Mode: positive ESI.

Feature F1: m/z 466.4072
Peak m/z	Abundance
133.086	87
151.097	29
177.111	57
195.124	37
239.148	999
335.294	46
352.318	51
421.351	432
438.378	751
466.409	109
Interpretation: Losses from the precursor: C2H4 to 438.378, C2H7N to 421.351. Retention time: 2.1 min.

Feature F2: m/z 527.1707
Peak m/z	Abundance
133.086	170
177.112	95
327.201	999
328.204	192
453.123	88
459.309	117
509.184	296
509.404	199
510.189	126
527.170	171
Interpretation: Ion formula probably C23H38KO7P2+. This ion alone may not settle the call. Retention time: 2.2 min.
Peaks: 527.170 precursor; 177.112 C8H17O4+; 133.086 C6H13O3+

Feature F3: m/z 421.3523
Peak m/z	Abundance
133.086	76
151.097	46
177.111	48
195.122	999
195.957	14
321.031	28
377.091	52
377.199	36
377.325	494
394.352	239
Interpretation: Likely formula C23H48O6 ([M+H]+, ion C23H49O6+). Likely class: Organooxygen compounds. Retention time: 2.2 min.
Chance of each structure for C23H48O6 [M+H]+: 2-[2-[2-[2-(2-tridecoxyethoxy)ethoxy]ethoxy]ethoxy]ethanol, CCCCCCCCCCCCCOCCOCCOCCOCCOCCO (50%); CC(C)CCCCCCCCCCOCCOCCOCCOCCOCCO (6%); not listed (44%)
Peaks: 377.325 C21H45O5+ (loss of C2H4O); 195.122 C8H19O5+; 151.097 C6H15O4+

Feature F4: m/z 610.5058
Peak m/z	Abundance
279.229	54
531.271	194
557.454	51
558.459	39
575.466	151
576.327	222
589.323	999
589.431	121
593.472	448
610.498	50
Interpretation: Ion formula probably C36H68NO6+. This scan alone may not settle the call. Much of the strong signal is not assigned to this ion. Retention time: 2.3 min.

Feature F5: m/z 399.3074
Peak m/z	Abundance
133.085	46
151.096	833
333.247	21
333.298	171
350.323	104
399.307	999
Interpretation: Ion formula probably C21H44NaO5+. This scan alone may not settle the call. Retention time: 2.3 min.
Peaks: 399.307 precursor; 333.298 C19H41O4+ (loss of C2H3NaO); 151.096 C6H15O4+

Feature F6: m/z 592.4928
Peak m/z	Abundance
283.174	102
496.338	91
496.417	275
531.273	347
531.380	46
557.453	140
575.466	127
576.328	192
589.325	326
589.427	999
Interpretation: Ion formula probably C36H66NO5+. This scan alone may not settle the call. Much of the strong signal is not assigned to this ion. Retention time: 2.4 min.

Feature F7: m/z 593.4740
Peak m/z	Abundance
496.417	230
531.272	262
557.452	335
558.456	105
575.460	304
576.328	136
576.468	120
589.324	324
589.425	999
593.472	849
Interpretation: Ion formula probably C36H65O6+. This ion alone may not settle the call. Retention time: 2.4 min.

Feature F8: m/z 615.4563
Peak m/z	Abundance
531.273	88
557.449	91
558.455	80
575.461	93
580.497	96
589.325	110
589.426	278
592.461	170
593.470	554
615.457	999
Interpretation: Ion formula probably C36H64NaO6+. This ion alone may not settle the call. Much of the strong signal is not assigned to this ion. Retention time: 2.4 min.

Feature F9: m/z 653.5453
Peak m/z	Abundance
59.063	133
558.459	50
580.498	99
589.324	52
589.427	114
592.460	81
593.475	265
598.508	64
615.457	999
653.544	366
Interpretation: Ion formula probably C38H73N2O6+. This ion alone may not settle the call. Much of the strong signal is not assigned to this ion. Retention time: 2.4 min.

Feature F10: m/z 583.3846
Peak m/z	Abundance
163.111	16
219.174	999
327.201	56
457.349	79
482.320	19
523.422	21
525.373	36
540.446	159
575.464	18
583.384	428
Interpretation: Ion formula probably C33H51N4O5+. Retention time: 2.5 min.
Chance of each structure for C33H47N3O5 [M+NH4]+: CC(C)(C)c1cc(Cn2c(=O)[nH]c(=O)n(Cc3cc(C(C)(C)C)c(O)c(C(C)(C)C)c3)c2=O)cc(C(C)(C)C)c1O (46%); not listed (54%)
Peaks: 583.384 precursor; 327.201 C15H27N4O4+; 219.174 C15H23O+

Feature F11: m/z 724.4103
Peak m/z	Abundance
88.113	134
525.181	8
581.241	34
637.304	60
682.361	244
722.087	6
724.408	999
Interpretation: Losses from the precursor: C3H6 to 682.361. Fragments with one fitting formula: 88.113 C5H14N+. Candidate ion formulas, none certain: C34H62NO15+ (95% of fragment height). Retention time: 2.6 min.

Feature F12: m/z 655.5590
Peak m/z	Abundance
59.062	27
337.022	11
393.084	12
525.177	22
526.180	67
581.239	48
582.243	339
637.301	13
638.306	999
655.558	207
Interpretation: Ion formula probably C38H75N2O6+. This ion alone may not settle the call. Much of the strong signal is not assigned to this ion. Retention time: 2.9 min.

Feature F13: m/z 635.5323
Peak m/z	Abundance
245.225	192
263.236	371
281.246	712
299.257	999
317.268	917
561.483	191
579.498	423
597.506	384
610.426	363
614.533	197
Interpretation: Candidate ion formulas, none certain: C38H71N2O5+ (59% of fragment height). Retention time: 2.9 min.

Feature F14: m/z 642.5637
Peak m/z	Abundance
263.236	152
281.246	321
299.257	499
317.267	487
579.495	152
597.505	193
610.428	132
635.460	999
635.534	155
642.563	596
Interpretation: Ion formula probably C38H76NO6+. Retention time: 3.0 min.
Peaks: 642.563 precursor; 597.505 C36H69O6+ (loss of C2H7N); 579.495 C36H67O5+ (loss of C2H9NO); 317.267 C18H37O4+; 299.257 C18H35O3+; 281.246 C18H33O2+; 263.236 C18H31O+

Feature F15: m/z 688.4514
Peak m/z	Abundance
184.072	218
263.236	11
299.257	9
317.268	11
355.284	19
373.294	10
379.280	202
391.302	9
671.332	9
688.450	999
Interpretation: Tentatively the lipid PS 30:1 (C36H68NO10P, [M+H-H2O]+). Retention time: 3.0 min.
Peaks: 688.450 precursor; 373.294 C21H41O5+; 355.284 C21H39O4+; 317.268 C18H37O4+; 299.257 C18H35O3+; 263.236 C18H31O+; 184.072 C5H15NO4P+

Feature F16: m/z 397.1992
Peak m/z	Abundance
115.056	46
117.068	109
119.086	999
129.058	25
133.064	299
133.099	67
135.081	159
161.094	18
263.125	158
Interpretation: Ion formula probably C24H29O5+. The call may need more than this one scan. Retention time: 3.1 min.
Peaks: 133.064 C9H9O+; 119.086 C9H11+

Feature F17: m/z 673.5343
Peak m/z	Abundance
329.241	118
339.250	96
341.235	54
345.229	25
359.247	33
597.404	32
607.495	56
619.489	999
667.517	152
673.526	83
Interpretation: Candidate ion formulas, none certain: C37H73N2O8+ (80% of fragment height). Retention time: 3.2 min.

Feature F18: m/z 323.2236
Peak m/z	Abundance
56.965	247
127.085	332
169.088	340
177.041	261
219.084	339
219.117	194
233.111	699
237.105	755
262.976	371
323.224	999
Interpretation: Not annotated. Retention time: 3.3 min.

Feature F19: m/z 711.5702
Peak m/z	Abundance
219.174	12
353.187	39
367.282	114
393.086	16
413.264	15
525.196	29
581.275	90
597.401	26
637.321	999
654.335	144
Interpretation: The ion is C40H80NaO8+. This ion alone may not settle the call. Much of the strong signal is not assigned to this ion. Retention time: 3.4 min.

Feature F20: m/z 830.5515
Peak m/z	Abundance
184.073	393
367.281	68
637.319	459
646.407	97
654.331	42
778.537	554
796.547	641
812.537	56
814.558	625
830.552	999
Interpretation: Likely formula C44H80NO11P ([M+H]+, ion C44H81NO11P+). Retention time: 3.4 min.

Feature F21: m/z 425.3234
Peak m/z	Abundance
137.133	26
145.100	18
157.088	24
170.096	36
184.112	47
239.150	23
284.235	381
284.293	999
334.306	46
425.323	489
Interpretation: Ion formula probably C23H46NaO5+. This ion alone may not settle the call. Retention time: 3.4 min.

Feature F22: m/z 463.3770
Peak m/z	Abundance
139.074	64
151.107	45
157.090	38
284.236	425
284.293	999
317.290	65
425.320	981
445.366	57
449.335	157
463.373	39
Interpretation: The ion is C29H51O4+. This scan alone may not settle the call. Retention time: 3.5 min.

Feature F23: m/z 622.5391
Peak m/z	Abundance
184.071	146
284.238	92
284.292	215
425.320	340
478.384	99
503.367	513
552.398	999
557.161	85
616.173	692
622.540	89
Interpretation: Ion formula probably C38H72NO5+. Much of the strong signal is not assigned to this ion. Retention time: 3.5 min.

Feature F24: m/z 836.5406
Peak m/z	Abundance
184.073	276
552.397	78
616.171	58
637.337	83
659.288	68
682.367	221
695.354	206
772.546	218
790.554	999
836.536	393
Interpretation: Ion formula probably C44H80NNaO10P+. This ion alone may not settle the call. Retention time: 3.5 min.

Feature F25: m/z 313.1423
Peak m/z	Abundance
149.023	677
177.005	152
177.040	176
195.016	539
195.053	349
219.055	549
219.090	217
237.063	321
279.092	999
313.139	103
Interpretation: Ion formula probably C19H21O4+. Much of the strong signal is not assigned to this ion. Retention time: 3.5 min.

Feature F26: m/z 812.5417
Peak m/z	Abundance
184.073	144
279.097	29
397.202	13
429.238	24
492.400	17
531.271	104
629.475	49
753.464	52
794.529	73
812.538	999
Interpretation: Likely formula C44H78NO10P ([M+H]+, ion C44H79NO10P+). Likely class: Glycerophospholipids. Retention time: 3.6 min.
Peaks: 812.538 precursor; 794.529 C44H77NO9P+ (loss of H2O); 753.464 C41H70O10P+ (loss of C3H9N); 531.271 C26H44O9P+; 429.238 C22H38O6P+; 397.202 C24H29O5+; 279.097 C11H20O6P+; 184.073 C5H15NO4P+

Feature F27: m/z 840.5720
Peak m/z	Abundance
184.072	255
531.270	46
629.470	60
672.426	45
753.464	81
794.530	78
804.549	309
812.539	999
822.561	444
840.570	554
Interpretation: Ion formula probably C46H83NO10P+. Retention time: 3.6 min.
Peaks: 840.570 precursor; 822.561 C46H81NO9P+ (loss of H2O); 812.539 C44H79NO10P+ (loss of C2H4); 804.549 C46H79NO8P+ (loss of 2 H2O); 794.530 C44H77NO9P+ (loss of C2H6O); 753.464 C41H70O10P+ (loss of C5H13N); 672.426 C35H63NO9P+; 531.270 C26H44O9P+; 184.072 C5H15NO4P+

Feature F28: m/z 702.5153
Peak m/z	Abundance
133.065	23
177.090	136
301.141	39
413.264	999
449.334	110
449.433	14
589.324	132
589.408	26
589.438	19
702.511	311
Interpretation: [M+H]+ of C39H67N5O6; probably Soblidotin, CCC(C)C(C(CC(=O)N1CCCC1C(OC)C(C)C(=O)NCCc1ccccc1)OC)N(C)C(=O)C(NC(=O)C(C(C)C)N(C)C)C(C)C or a near isomer. This scan alone may not settle the call. Retention time: 3.6 min.
Chance of each structure for C39H67N5O6 [M+H]+: Soblidotin, CCC(C)C(C(CC(=O)N1CCCC1C(OC)C(C)C(=O)NCCc1ccccc1)OC)N(C)C(=O)C(NC(=O)C(C(C)C)N(C)C)C(C)C (19%); not listed (81%)
Peaks: 702.511 precursor; 413.264 C21H37N2O6+; 177.090 C11H13O2+

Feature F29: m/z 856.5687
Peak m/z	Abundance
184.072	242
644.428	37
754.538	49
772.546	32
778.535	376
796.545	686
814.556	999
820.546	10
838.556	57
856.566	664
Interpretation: Losses from the precursor: C2H2O to 814.556, C2H4O2 to 796.545. Retention time: 3.9 min.

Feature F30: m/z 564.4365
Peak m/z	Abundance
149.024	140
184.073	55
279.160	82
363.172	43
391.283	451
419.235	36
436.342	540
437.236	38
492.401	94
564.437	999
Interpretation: Ion formula probably C30H63NO6P+. This scan alone may not settle the call. Retention time: 4.0 min.

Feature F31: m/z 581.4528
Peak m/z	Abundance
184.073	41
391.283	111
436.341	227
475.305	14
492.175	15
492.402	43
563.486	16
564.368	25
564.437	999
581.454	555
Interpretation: The ion is C36H62NaO4+. This ion alone may not settle the call. Much of the strong signal is not assigned to this ion. Retention time: 4.0 min.

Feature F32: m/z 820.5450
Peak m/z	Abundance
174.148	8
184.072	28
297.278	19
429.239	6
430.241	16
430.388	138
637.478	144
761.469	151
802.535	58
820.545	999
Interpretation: Likely the lipid PC 36:4;O (C44H80NO9P, [M+Na]+). Retention time: 4.1 min.
Peaks: 820.545 precursor; 802.535 C44H78NNaO8P+ (loss of H2O); 761.469 C41H71NaO9P+ (loss of C3H9N); 430.388 C25H52NO4+; 297.278 C19H37O2+; 174.148 C9H20NO2+

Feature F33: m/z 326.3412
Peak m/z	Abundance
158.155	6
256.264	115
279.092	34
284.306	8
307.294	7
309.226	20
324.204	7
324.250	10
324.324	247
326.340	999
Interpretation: Likely formula C21H43NO ([M+H]+, ion C21H44NO+). Retention time: 4.1 min.

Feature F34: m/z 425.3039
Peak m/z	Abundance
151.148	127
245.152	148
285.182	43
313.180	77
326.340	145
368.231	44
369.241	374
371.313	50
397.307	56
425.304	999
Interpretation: Ion formula probably C28H41O3+. Retention time: 4.3 min.
Peaks: 425.304 precursor; 397.307 C27H41O2+ (loss of CO); 369.241 C24H33O3+ (loss of C4H8); 368.231 C24H32O3+•; 313.180 C20H25O3+; 245.152 C16H21O2+; 151.148 C11H19+

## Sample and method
Source: Homo sapiens
Study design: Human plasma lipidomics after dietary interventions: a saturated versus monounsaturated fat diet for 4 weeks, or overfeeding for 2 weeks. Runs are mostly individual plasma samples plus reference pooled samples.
Run details: material: plasma
Title: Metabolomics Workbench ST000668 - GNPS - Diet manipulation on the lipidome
